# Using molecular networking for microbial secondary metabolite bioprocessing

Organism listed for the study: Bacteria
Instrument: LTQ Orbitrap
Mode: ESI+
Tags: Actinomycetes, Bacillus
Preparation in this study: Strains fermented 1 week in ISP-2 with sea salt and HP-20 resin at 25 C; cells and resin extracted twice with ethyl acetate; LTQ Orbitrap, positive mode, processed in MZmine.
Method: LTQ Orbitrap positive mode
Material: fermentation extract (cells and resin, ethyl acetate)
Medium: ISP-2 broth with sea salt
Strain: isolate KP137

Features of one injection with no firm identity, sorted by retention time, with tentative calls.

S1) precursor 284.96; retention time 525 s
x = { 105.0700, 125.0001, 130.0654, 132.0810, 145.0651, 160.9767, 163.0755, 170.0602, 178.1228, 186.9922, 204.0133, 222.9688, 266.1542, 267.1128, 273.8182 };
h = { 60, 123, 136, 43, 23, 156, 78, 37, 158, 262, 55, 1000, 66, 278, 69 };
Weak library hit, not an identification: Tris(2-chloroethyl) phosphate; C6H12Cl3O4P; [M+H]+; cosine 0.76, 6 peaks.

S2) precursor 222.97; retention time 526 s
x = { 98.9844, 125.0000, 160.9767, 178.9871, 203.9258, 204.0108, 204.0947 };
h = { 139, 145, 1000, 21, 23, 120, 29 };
Likely calcium adduct ion: CaC8H6NO2Cl+. Confidence 0.63.

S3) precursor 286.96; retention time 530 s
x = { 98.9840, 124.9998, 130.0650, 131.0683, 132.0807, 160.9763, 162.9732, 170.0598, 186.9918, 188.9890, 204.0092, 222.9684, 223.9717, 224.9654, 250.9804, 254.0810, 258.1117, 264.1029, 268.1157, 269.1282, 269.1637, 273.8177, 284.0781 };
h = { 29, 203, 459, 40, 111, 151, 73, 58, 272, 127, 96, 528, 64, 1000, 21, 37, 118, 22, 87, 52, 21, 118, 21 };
No annotation.
